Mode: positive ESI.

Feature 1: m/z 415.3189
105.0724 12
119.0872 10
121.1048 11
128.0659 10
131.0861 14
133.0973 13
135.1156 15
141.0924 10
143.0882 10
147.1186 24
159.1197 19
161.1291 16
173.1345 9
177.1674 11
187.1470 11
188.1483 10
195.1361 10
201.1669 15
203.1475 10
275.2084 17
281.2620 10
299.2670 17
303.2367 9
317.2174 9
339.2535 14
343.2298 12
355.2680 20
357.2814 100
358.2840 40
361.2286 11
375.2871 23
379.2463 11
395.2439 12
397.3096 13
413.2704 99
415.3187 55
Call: The ion is C27H43O3+. A better scan would help confirm this. Eluted at 359 s.

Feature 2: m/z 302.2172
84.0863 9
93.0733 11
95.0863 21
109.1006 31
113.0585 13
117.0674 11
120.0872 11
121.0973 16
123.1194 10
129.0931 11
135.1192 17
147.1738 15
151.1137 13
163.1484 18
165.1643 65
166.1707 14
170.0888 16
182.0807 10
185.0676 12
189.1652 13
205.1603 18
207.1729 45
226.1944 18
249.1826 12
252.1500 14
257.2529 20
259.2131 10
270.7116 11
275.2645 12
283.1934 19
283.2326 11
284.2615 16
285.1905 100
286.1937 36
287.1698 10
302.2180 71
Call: Best ion formula, uncertain: C16H32NO2S+. A better scan would help confirm this. Eluted at 359 s.

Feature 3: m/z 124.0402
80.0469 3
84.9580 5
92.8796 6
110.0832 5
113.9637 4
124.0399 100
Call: The ion is C6H6NO2+. A better scan would help confirm this. Eluted at 359 s.

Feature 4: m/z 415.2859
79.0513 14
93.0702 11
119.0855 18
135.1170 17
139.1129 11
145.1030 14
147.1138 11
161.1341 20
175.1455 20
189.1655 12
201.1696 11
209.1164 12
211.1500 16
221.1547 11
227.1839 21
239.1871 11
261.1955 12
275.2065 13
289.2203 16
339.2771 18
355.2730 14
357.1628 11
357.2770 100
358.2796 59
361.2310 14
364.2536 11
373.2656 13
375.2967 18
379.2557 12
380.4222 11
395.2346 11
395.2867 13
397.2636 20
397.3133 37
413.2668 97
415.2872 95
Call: Best ion formula, uncertain: C24H40NaO4+. A better scan would help confirm this. Eluted at 360 s.

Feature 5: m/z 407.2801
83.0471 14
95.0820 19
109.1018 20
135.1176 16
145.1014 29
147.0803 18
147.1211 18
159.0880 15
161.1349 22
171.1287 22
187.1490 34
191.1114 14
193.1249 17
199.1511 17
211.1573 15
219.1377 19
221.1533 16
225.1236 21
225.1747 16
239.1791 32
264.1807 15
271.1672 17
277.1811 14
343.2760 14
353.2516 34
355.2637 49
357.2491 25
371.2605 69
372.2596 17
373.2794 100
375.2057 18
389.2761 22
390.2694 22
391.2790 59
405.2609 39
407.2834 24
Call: Best ion formula, uncertain: C24H39O5+. Much of the strong signal is not assigned to this ion. Eluted at 365 s.

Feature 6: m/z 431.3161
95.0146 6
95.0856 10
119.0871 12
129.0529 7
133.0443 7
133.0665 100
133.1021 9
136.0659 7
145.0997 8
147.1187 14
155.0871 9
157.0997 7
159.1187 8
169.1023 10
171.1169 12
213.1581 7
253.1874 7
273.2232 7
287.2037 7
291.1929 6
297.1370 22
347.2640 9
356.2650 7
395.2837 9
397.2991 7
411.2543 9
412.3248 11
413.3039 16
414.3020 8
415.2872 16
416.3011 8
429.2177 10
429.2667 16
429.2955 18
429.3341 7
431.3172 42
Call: Best ion formula, uncertain: C27H43O4+. (p = 0.78). Eluted at 365 s.
Peaks: 431.3172: precursor; 415.2872: C26H39O4+ (CH4 lost); 413.3039: C27H41O3+ (H2O lost); 287.2037: C19H27O2+ (C8H16O2 lost); 273.2232: C19H29O+ (C8H14O3 lost); 171.1169: C13H15+; 169.1023: C13H13+; 159.1187: C12H15+; 155.0871: C12H11+; 147.1187: C11H15+; 133.1021: C10H13+; 133.0665: C9H9O+; 119.0871: C9H11+; 95.0856: C7H11+; 95.0146: C5H3O2+

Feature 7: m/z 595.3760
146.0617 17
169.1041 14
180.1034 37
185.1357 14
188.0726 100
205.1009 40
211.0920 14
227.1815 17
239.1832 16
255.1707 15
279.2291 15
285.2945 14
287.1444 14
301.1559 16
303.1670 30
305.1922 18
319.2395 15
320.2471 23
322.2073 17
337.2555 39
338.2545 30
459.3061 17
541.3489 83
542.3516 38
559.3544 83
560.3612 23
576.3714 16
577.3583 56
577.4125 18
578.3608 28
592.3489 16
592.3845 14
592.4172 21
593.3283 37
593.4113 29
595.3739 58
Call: Likely Trp-CA, CC(CCC(=O)NC(Cc1c[nH]c2ccccc12)C(=O)O)C1CCC2C3C(O)CC4CC(O)CCC4(C)C3CC(O)C12C or a close isomer (C35H50N2O6, [M+H]+). Class: Steroids and steroid derivatives. (p = 0.83). Eluted at 366 s.
Possible structures for C35H50N2O6 [M+H]+ (probability): 0.45 Trp-CA, CC(CCC(=O)NC(Cc1c[nH]c2ccccc12)C(=O)O)C1CCC2C3C(O)CC4CC(O)CCC4(C)C3CC(O)C12C; 0.06 CC(CCC(=O)n1cc(CC(N)C(=O)O)c2ccccc21)C1CCC2C3C(O)CC4CC(O)CCC4(C)C3CC(O)C12C; 0.03 CC(CCC(=O)NCCCN1C(=O)c2ccccc2C1=O)C1CCC2C3C(O)CC4CC(O)CCC4(C)C3CC(O)C12C; 0.46 not listed
Peaks: 595.3739: precursor; 559.3544: C35H47N2O4+ (2 H2O lost); 541.3489: C35H45N2O3+ (3 H2O lost); 459.3061: C30H39N2O2+ (C5H12O4 lost); 338.2545: C16H36NO6+; 337.2555: C24H33O+; 319.2395: C19H31N2O2+; 305.1922: C22H25O+; 301.1559: C17H21N2O3+; 287.1444: C21H19O+; 279.2291: C13H31N2O4+; 255.1707: C13H23N2O3+; 227.1815: C17H23+; 211.0920: C6H15N2O6+; 205.1009: C16H13+; 188.0726: C11H10NO2+; 180.1034: C10H14NO2+; 146.0617: C9H8NO+

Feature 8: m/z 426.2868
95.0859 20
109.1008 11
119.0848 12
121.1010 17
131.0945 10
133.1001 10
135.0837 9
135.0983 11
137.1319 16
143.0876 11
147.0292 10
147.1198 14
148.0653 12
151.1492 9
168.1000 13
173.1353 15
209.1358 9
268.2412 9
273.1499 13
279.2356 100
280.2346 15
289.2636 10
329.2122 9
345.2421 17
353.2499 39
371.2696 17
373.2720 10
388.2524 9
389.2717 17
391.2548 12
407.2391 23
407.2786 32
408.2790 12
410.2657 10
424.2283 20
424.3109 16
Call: Best ion formula, uncertain: C23H40NO6+. Eluted at 366 s.

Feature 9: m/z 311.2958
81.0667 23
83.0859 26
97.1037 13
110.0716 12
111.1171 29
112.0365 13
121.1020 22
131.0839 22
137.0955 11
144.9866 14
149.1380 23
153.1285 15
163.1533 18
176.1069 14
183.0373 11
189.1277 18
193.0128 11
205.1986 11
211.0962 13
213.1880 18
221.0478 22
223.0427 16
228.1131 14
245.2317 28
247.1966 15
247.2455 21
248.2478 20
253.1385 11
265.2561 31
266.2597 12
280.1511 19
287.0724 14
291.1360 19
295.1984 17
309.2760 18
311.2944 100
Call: Tentatively the lipid FA 18:1 ethyl ester (C20H38O2, [M+H]+). Much of the strong signal is not assigned to this ion. Eluted at 368 s.

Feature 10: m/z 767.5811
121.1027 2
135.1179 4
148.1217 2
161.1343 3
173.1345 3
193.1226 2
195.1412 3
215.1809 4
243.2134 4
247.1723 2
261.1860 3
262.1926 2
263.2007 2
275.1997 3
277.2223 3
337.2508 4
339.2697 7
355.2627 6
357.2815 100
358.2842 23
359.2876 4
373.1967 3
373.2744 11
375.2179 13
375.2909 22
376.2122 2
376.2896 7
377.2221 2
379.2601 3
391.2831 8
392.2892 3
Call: [M+H]+ of C48H78O7; a weak lead is CC(CCC(=O)OC1CCC2(C)C(CCC3C2CC(O)C2(C)C(C(C)CCC(=O)O)CCC32)C1)C1CCC2C3CCC4CC(O)CCC4(C)C3CC(O)C12C or something close to it. Class: Steroids and steroid derivatives. (p = 0.52). Eluted at 370 s.
Possible structures for C48H78O7 [M+H]+ (probability): 0.12 CC(CCC(=O)OC1CCC2(C)C(C1)CC(O)C1C2CCC2(C)C(C(C)CCC(=O)O)CCC12)C1CCC2C3C(O)CC4CC(O)CCC4(C)C3CCC12C; 0.08 CC(CCC(=O)OC1CCC2(C)C(CCC3C2CC(O)C2(C)C(C(C)CCC(=O)O)CCC32)C1)C1CCC2C3CCC4CC(O)CCC4(C)C3CC(O)C12C; 0.03 CC(CCC(=O)O)C1CCC2C3C(O)CC4CC(OC(=O)CCC(C)C5CCC6C7CCC8CC(O)CCC8(C)C7CC(O)C56C)CCC4(C)C3CCC12C; 0.03 CC(CCC(=O)OC1CCC2(C)C(C1)CC(O)C1C2CCC2(C)C(C(C)CCC(=O)O)CCC12)C1CCC2C3CC(O)C4CC(O)CCC4(C)C3CCC12C; 0.03 CC(CCC(=O)OC1CC2CC(O)CCC2(C)C2CCC3(C)C(C(C)CCC(=O)O)CCC3C12)C1CCC2C3C(O)CC4CC(O)CCC4(C)C3CCC12C; 0.71 not listed
Peaks: 391.2831: C24H39O4+; 375.2909: C24H39O3+; 375.2179: C22H31O5+; 373.2744: C24H37O3+; 357.2815: C24H37O2+; 355.2627: C24H35O2+; 339.2697: C24H35O+

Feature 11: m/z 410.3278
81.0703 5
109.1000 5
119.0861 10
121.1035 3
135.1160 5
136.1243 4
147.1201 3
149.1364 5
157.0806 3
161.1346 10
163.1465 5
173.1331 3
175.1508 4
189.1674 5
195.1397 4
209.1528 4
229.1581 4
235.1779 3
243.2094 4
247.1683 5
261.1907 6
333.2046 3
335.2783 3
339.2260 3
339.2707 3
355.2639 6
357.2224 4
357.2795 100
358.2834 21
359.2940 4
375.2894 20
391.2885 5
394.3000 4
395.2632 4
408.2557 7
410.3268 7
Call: Likely ChenoDeoxyCholic acid, CC(CCC(=O)O)C1CCC2C3C(O)CC4CC(O)CCC4(C)C3CCC12C or a close isomer (C24H40O4, [M+NH4]+). Class: Steroids and steroid derivatives. (p = 0.75). Eluted at 371 s.
Possible structures for C24H40O4 [M+NH4]+ (probability): 0.20 Deoxycholic acid, CC(CCC(=O)O)C1CCC2C3CCC4CC(O)CCC4(C)C3CC(O)C12C; 0.12 Hyodeoxycholic acid, CC(CCC(=O)O)C1CCC2C3CC(O)C4CC(O)CCC4(C)C3CCC12C; 0.08 ChenoDeoxyCholic acid, CC(CCC(=O)O)C1CCC2C3C(O)CC4CC(O)CCC4(C)C3CCC12C; 0.07 11beta,12beta-Dihydroxy-5beta-cholan-24-oic Acid, CC(CCC(=O)O)C1CCC2C3CCC4CCCCC4(C)C3C(O)C(O)C12C; 0.06 CC(CCC(=O)O)C1CCC2C3CCC4CC(O)CCC4(C)C3C(O)CC12C; 0.47 not listed
Peaks: 410.3268: precursor; 375.2894: C24H39O3+ (H2O + NH3 lost); 357.2795: C24H37O2+ (2 H2O + NH3 lost); 209.1528: C13H21O2+; 195.1397: C12H19O2+; 161.1346: C12H17+; 135.1160: C10H15+; 119.0861: C9H11+; 81.0703: C6H9+

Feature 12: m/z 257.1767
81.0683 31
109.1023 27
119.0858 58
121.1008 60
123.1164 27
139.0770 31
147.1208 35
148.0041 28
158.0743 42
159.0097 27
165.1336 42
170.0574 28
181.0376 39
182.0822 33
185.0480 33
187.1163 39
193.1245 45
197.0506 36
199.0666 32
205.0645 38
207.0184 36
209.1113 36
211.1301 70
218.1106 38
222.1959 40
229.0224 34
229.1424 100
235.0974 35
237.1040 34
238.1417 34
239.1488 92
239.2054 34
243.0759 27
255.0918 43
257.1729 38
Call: The ion is C14H25O4+. A better scan would help confirm this. Much of the strong signal is not assigned to this ion. Eluted at 373 s.

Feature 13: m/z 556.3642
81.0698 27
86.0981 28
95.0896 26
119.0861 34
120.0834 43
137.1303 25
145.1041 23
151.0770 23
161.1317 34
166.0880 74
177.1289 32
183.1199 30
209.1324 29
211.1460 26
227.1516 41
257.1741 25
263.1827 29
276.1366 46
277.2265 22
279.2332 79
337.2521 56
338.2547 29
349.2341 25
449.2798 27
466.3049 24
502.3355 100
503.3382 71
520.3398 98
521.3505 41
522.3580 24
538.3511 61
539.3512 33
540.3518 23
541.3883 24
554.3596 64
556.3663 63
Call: [M+H]+ of C33H49NO6; a weak lead is Phe-CA, CC(CCC(=O)NC(Cc1ccccc1)C(=O)O)C1CCC2C3C(O)CC4CC(O)CCC4(C)C3CC(O)C12C or something close to it. Class: Steroids and steroid derivatives. (p = 0.58). Eluted at 374 s.
Possible structures for C33H49NO6 [M+H]+ (probability): 0.21 Phe-CA, CC(CCC(=O)NC(Cc1ccccc1)C(=O)O)C1CCC2C3C(O)CC4CC(O)CCC4(C)C3CC(O)C12C; 0.07 COC(=O)C(NC(=O)CCC(C)C1CCC2C3C(O)CC4CC(O)CCC4(C)C3CC(O)C12C)c1ccccc1; 0.04 CCOC(=O)c1ccc(NC(=O)CCC(C)C2CCC3C4C(O)CC5CC(O)CCC5(C)C4CC(O)C23C)cc1; 0.68 not listed
Peaks: 556.3663: precursor; 538.3511: C33H48NO5+ (H2O lost); 520.3398: C33H46NO4+ (2 H2O lost); 503.3382: C30H47O6+ (C3H3N lost); 502.3355: C33H44NO3+ (3 H2O lost); 338.2547: C16H36NO6+; 337.2521: C24H33O+; 279.2332: C18H31O2+; 263.1827: C20H23+; 257.1741: C14H25O4+; 209.1324: C16H17+; 177.1289: C12H17O+; 166.0880: C9H12NO2+; 151.0770: C9H11O2+; 119.0861: C9H11+; 86.0981: C5H12N+; 81.0698: C6H9+

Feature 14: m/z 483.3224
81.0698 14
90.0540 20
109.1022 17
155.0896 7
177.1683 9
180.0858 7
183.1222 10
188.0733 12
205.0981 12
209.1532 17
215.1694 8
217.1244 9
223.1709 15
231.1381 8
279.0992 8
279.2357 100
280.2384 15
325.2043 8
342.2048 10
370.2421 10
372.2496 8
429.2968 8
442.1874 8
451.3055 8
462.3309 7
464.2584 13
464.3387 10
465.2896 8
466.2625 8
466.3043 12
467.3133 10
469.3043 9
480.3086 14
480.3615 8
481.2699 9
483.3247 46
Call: Tentatively the lipid PE-Cer 20:0;O3 (C22H47N2O7P, [M+H]+). A better scan would help confirm this. (p = 0.64). Eluted at 374 s.
Peaks: 483.3247: precursor; 469.3043: C21H46N2O7P+ (CH2 lost); 372.2496: C16H39NO6P+ (C6H9NO lost); 342.2048: C14H33NO6P+ (C8H15NO lost); 231.1381: C15H19O2+; 223.1709: C14H23O2+; 217.1244: C14H17O2+; 209.1532: C13H21O2+; 109.1022: C8H13+; 90.0540: C3H8NO2+; 81.0698: C6H9+

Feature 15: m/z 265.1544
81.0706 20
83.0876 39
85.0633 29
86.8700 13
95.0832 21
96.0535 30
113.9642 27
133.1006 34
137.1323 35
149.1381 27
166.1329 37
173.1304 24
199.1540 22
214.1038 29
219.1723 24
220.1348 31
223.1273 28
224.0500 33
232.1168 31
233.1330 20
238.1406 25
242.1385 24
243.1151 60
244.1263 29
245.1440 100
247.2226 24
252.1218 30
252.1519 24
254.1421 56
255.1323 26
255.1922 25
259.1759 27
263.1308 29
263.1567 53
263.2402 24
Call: Best ion formula, uncertain: C14H21N2O3+. The call may need more than this one scan. Much of the strong signal is not assigned to this ion. Eluted at 378 s.

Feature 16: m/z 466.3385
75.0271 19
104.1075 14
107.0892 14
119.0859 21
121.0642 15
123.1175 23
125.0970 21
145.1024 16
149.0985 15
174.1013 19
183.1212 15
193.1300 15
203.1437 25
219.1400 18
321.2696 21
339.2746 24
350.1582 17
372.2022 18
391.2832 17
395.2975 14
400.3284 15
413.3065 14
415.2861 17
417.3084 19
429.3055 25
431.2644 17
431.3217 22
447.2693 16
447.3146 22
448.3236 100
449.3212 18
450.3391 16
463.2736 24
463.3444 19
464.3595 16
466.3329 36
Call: Best ion formula, uncertain: C27H48NO3S+. A better scan would help confirm this. (p = 0.74). Eluted at 382 s.
Possible structures (probability): 0.09 CSCCNC(=O)CCC(C)C1CCC2C3CCC4CC(O)CCC4(C)C3CC(O)C12C as [M+H]+; 0.07 CSCCNC(=O)CCC(C)C1CCC2C3C(O)CC4CC(O)CCC4(C)C3CCC12C as [M+H]+; 0.04 CC(=O)SCC1CCC2(C)C(CCC3C2CCC2(C)C(C(C)CCC(=O)O)CCC32)C1 as [M+NH4]+; 0.80 not listed
Peaks: 466.3329: precursor; 448.3236: C27H46NO2S+ (H2O lost); 413.3065: C24H45O3S+ (C3H3N lost); 400.3284: C23H46NO2S+ (C4H2O lost); 395.2975: C24H43O2S+ (C3H5NO lost); 339.2746: C21H39OS+ (C6H9NO2 lost); 219.1400: C14H19O2+; 203.1437: C14H19O+; 183.1212: C11H19S+; 145.1024: C11H13+; 125.0970: C8H13O+; 123.1175: C9H15+; 121.0642: C8H9O+; 119.0859: C9H11+; 104.1075: C5H14NO+; 75.0271: C3H7S+

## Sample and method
Organism or sample type: Mus musculus
Acquired on: maXis
Preparation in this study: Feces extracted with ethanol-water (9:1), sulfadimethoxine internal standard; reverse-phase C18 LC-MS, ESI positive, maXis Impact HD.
Sample metadata: antibiotics: none; time: 11 months; genotype: Cd8a knockout; treatment: high-fat diet; extract: ethanol-water (9:1); strain: C57Bl/6; material: feces; health: NASH, HCC, CD8KO; method: reverse phase C18, ESI positive, maXis Impact HD
Title: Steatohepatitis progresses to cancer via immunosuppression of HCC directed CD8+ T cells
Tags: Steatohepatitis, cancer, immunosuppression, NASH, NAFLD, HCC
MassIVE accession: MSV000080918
